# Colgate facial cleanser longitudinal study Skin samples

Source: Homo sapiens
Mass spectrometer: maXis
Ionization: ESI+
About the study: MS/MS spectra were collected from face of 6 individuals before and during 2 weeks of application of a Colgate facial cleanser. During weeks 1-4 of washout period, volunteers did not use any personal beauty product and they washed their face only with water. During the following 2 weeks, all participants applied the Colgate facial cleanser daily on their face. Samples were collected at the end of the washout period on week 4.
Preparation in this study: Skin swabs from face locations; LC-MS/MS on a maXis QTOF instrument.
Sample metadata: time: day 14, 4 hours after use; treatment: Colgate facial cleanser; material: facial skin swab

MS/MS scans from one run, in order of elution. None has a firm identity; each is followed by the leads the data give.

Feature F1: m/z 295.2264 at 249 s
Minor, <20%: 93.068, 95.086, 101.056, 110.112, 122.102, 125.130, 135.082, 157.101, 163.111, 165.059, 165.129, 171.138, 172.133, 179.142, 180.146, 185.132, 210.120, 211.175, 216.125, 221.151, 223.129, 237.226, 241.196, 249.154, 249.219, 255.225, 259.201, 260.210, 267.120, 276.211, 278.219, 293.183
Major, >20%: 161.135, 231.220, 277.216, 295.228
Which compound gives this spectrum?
Neutral losses: H2O to 277.216, 3 H2O to 241.196. Assigned ions: 277.216 C18H29O2+, 179.142 C12H19O+, 163.111 C11H15O+, 95.086 C7H11+. Composition C18H31O3+; not identified further.

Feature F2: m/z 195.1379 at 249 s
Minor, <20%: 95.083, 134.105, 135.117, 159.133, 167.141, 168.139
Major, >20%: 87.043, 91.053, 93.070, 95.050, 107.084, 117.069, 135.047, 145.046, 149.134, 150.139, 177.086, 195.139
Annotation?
Main product ions: 117.069 C9H9+, 107.084 C8H11+, 93.070 C7H9+, 91.053 C7H7+. Likely formula C12H18O2 ([M+H]+, ion C12H19O2+). Estimated probability 0.78.
Possible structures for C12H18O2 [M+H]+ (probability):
  3-butyl-4,5,6,7-tetrahydro-3H-2-benzofuran-1-one, CCCCC1OC(=O)C2=C1CCCC2 (17%)
  3-butyl-3a,4,7,7a-tetrahydro-3H-2-benzofuran-1-one, CCCCC1OC(=O)C2CC=CCC12 (17%)
  Cnidilide, CCCCC1OC(=O)C2C=CCCC12 (16%)
  3-butyl-5,6,7,7a-tetrahydro-3H-2-benzofuran-1-one, CCCCC1OC(=O)C2CCCC=C12 (9%)
  other (41%)

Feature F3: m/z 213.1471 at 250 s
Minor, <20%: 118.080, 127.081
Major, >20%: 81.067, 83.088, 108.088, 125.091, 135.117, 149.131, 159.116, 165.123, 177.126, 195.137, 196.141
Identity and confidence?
Neutral losses: H2O to 195.137, 2 H2O to 177.126, 3 H2O to 159.116, CH2O2 + H2O to 149.131. Likely formula C12H20O3 ([M+H]+, ion C12H21O3+). A better scan would help confirm this. Estimated probability 0.77.
Possible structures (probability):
  Dodecanedioic acid, O=C(O)CCCCCCCCCCC(=O)O as [M+H-H2O]+ (15%)
  oxacyclotridecane-2,9-dione, O=C1CCCCCCC(=O)OCCCC1 as [M+H]+ (5%)
  other (80%)

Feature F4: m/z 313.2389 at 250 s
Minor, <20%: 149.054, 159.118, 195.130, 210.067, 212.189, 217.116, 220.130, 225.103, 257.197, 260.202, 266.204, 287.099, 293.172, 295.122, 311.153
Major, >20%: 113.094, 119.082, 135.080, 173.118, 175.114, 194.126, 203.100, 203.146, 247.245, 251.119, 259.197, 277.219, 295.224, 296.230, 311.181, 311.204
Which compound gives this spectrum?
Neutral losses: 2 H2O to 277.219. Composition C18H33O4+; not identified further. A better scan would help confirm this. Much of the strong signal is not assigned to this ion.

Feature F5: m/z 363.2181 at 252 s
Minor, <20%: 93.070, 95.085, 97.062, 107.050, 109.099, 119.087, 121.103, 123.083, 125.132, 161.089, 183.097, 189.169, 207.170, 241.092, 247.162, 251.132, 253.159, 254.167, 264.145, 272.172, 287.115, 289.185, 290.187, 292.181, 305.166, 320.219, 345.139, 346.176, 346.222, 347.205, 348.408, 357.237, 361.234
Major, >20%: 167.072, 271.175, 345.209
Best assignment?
Neutral losses: H2O to 345.209. Tentative composition C21H31O5+. A better scan would help confirm this.

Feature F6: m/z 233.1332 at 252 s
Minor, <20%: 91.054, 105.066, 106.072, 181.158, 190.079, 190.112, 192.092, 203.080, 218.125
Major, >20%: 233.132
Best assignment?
Tentative composition C18H17+. A better scan would help confirm this.

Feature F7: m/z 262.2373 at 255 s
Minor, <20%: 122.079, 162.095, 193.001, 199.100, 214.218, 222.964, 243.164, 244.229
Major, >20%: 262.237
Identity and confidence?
Tentative composition C14H32NO3+.

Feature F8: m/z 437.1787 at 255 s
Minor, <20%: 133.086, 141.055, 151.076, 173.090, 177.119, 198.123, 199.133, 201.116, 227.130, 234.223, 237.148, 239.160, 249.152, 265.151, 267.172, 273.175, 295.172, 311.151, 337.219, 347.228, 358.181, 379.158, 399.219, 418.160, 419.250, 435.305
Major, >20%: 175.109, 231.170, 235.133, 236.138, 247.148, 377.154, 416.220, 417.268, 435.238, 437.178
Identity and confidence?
Tentative composition C20H30NaO9+. A better scan would help confirm this. Estimated probability 0.70.

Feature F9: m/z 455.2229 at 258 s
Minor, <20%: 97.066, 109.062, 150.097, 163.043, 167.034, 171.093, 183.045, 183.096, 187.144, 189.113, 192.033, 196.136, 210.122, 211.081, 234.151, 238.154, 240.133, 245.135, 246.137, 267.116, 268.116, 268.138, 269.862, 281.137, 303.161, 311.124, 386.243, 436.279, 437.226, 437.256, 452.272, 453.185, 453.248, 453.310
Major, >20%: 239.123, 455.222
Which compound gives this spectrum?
Tentative composition C21H36NaO9+. Another ion of the same compound would help confirm this.

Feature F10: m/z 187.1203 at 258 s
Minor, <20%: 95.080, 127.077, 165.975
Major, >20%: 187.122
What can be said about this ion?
Tentative composition C10H16N2Na+. Another ion of the same compound would help confirm this.

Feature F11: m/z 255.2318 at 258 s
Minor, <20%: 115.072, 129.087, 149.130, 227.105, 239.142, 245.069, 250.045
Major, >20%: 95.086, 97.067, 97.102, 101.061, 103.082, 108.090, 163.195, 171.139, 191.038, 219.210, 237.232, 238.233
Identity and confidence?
Neutral losses: 2 H2O to 219.210. Likely formula C16H30O2 ([M+H]+, ion C16H31O2+). Much of the strong signal is not assigned to this ion.

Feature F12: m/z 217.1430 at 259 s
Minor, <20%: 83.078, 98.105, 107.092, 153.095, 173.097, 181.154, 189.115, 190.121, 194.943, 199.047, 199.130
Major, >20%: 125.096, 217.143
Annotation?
Likely formula C11H20O4 ([M+H]+, ion C11H21O4+).

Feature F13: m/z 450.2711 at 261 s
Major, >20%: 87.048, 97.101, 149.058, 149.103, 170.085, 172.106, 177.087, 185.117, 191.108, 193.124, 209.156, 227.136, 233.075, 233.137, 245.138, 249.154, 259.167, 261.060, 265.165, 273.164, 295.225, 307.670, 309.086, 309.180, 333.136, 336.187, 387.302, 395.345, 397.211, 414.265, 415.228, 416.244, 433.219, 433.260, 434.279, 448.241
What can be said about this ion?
Composition C21H40NO9+; not identified further. A better scan would help confirm this.

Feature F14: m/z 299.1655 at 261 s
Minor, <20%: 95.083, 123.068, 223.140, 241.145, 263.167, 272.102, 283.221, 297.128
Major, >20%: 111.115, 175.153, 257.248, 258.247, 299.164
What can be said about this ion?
Tentative composition C19H23O3+. A better scan would help confirm this. Much of the strong signal is not assigned to this ion.

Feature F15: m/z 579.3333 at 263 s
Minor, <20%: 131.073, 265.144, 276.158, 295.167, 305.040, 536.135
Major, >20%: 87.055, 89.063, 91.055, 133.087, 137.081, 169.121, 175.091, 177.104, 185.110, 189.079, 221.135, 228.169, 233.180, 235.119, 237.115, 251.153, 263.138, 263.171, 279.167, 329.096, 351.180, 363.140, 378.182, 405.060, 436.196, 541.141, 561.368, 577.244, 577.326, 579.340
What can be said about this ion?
Low-mass fragments fit 91.055 C7H7+, 87.055 C3H7N2O+.

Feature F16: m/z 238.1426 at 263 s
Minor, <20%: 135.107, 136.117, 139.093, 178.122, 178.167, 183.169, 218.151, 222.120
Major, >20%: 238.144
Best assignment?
Neutral losses: C2H4O2 to 178.122. Composition C13H20NO3+; not identified further. A better scan would help confirm this.
